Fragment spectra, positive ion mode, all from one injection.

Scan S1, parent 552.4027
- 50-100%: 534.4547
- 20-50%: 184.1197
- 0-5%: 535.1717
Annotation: Best ion formula, uncertain: C28H59NO7P+. This scan alone may not settle the call. Some main peaks are unassigned, so the spectrum may be mixed. Retention time: 11.1 min.

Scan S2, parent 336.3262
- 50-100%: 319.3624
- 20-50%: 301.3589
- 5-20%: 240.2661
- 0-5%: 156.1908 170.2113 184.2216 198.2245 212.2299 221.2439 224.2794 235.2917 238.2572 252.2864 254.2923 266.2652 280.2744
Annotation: The ion is C22H42NO+. This scan alone may not settle the call. Some main peaks are unassigned, so the spectrum may be mixed. Retention time: 12.1 min.

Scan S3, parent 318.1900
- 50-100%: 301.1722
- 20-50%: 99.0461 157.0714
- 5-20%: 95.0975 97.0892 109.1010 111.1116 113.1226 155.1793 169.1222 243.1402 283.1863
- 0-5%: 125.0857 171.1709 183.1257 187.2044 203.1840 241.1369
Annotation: The ion is C15H28NO6+. This scan alone may not settle the call. Some main peaks are unassigned, so the spectrum may be mixed. Retention time: 14.2 min.

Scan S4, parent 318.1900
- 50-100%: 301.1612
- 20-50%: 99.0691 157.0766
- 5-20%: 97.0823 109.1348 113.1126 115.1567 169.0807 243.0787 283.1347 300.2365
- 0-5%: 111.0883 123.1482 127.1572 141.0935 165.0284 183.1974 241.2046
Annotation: The ion is C15H28NO6+. This scan alone may not settle the call. Retention time: 13.4 min.

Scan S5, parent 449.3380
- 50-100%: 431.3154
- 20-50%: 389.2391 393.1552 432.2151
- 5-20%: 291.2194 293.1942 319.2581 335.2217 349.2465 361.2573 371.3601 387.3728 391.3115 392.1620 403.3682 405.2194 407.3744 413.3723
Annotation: Best ion formula, uncertain: C26H45N2O4+. This scan alone may not settle the call. Retention time: 11.8 min.

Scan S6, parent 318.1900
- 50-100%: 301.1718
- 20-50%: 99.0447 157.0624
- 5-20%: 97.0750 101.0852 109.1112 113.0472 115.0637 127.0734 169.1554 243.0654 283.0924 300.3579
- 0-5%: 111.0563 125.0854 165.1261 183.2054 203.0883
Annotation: The ion is C15H28NO6+. This scan alone may not settle the call. Some main peaks are unassigned, so the spectrum may be mixed. Retention time: 10.8 min.

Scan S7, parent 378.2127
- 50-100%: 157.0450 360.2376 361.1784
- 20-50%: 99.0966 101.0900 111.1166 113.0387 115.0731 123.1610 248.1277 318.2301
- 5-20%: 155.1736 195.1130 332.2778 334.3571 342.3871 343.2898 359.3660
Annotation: Low-mass fragments fit 113.0387 C9H5+, 111.1166 C8H15+. Retention time: 11.2 min.

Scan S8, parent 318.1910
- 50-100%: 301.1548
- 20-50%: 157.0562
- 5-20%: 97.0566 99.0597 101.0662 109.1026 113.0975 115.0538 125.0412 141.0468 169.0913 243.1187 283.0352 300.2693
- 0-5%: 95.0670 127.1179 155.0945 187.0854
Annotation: The ion is C15H28NO6+. This scan alone may not settle the call. Retention time: 11.3 min.

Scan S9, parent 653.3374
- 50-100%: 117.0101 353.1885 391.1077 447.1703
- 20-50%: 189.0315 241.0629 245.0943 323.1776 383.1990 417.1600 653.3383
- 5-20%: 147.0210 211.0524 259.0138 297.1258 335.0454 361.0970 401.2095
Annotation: Main product ions: 447.1703 C20H33O7P2+, 391.1077 C16H25O7P2+, 353.1885 C19H30O4P+. Best ion formula, uncertain: C34H55O8P2+. Retention time: 11.8 min.

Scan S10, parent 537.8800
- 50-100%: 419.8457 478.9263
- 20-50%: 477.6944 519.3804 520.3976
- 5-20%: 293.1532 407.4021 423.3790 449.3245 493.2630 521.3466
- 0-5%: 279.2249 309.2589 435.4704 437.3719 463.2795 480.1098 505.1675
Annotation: Likely inorganic or metal-containing ion. This scan alone may not settle the call. Retention time: 11.1 min.

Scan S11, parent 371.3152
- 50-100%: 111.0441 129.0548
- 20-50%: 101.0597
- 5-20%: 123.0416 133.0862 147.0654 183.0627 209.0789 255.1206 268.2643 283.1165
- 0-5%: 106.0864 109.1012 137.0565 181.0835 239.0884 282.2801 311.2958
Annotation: Assigned ions: 311.2958 C20H39O2+, 147.0654 C6H11O4+, 129.0548 C6H9O3+, 111.0441 C6H7O2+, 101.0597 C5H9O2+. Tentatively Di(2-ethylhexyl) adipate, CCCCC(CC)COC(=O)CCCCC(=O)OCC(CC)CCCC (C22H42O4, [M+H]+). Likely class: Fatty Acyls. Retention time: 12.1 min.
Structure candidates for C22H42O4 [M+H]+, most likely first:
Di(2-ethylhexyl) adipate, CCCCC(CC)COC(=O)CCCCC(=O)OCC(CC)CCCC 67%
Dioctyl adipate, CCCCCCCCOC(=O)CCCCC(=O)OCCCCCCCC 11%
none of these 22%

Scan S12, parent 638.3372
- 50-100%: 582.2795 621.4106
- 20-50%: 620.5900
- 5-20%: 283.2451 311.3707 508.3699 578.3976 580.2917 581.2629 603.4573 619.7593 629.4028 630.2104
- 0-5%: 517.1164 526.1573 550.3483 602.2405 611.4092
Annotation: Best ion formula, uncertain: C33H54NO7P2+. This ion alone may not settle the call. Retention time: 12.5 min.

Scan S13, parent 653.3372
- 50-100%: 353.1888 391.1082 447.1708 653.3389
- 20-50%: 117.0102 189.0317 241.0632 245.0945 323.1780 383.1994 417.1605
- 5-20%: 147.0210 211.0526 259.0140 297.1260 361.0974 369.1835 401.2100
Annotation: Best ion formula, uncertain: C34H55O8P2+. Retention time: 12.2 min.

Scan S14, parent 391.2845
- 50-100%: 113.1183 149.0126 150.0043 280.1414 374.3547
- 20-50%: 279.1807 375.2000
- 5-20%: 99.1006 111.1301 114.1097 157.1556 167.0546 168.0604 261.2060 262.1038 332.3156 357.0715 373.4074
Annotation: Best ion formula, uncertain: C24H39O4+. This scan alone may not settle the call. Some main peaks are unassigned, so the spectrum may be mixed. Retention time: 13.7 min.

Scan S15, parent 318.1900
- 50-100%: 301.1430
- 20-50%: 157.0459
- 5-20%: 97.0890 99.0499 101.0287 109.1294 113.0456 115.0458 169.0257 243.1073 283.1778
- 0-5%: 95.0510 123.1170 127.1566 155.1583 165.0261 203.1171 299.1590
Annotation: The ion is C15H28NO6+. This scan alone may not settle the call. Some main peaks are unassigned, so the spectrum may be mixed. Retention time: 11.7 min.

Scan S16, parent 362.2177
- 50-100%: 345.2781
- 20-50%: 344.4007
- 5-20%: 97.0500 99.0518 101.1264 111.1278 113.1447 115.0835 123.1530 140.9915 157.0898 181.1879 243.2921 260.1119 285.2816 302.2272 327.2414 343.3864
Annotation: The ion is C17H32NO7+. This scan alone may not settle the call. Retention time: 12.7 min.

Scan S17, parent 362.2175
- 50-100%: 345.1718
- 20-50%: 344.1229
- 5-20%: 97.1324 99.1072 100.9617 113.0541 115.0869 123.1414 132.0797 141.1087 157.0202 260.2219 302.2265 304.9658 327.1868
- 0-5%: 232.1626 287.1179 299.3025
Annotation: The ion is C17H32NO7+. This scan alone may not settle the call. Retention time: 13.4 min.

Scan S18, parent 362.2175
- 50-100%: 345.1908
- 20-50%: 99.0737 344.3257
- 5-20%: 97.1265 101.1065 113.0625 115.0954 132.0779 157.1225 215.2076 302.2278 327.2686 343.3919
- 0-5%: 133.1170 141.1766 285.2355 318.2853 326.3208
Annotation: Ion C17H32NO7+, likely [M+NH4]+ of C17H28O7; structure open. This scan alone may not settle the call. Retention time: 12.1 min.

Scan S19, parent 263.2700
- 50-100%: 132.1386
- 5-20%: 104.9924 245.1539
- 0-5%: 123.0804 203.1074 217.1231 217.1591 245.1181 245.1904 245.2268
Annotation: Best ion formula, uncertain: C14H35N2O2+. Retention time: 13.1 min.

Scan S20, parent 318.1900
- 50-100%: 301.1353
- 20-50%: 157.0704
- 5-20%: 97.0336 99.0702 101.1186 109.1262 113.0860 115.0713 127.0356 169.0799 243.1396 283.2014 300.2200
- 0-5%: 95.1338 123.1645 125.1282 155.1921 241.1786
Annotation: The ion is C15H28NO6+. This scan alone may not settle the call. Some main peaks are unassigned, so the spectrum may be mixed. Retention time: 12.1 min.

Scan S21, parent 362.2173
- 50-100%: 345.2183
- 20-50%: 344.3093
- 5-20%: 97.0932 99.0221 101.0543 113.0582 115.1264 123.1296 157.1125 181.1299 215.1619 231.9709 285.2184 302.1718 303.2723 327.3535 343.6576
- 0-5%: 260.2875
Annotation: The ion is C17H32NO7+. This scan alone may not settle the call. Retention time: 11.1 min.

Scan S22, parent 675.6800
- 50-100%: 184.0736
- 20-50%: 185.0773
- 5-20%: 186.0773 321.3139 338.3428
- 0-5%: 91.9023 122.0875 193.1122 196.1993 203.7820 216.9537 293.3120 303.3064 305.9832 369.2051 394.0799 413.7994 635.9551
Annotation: Likely inorganic or metal-containing ion. This scan alone may not settle the call. Retention time: 14.1 min.

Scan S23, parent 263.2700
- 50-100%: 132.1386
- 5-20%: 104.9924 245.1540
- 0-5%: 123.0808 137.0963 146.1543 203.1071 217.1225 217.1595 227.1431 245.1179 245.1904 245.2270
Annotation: Best ion formula, uncertain: C14H35N2O2+. Retention time: 11.7 min.

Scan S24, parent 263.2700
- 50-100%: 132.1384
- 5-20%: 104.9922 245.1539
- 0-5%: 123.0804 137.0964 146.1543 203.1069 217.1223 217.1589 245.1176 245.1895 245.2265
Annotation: Best ion formula, uncertain: C14H35N2O2+. Retention time: 11.2 min.

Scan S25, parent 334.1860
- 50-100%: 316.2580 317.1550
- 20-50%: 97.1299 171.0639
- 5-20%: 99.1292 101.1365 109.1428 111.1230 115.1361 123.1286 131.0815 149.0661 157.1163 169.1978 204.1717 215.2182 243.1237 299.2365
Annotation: The ion is C15H28NO7+. This scan alone may not settle the call. Retention time: 11.6 min.

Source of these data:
Organism: Homo sapiens
Instrument: LTQ Velos ETD
Study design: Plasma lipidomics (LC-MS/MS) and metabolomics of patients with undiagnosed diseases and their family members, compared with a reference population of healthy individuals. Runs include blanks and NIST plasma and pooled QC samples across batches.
Method: LC-MS/MS lipidomics, positive mode
Material: blood plasma
Title: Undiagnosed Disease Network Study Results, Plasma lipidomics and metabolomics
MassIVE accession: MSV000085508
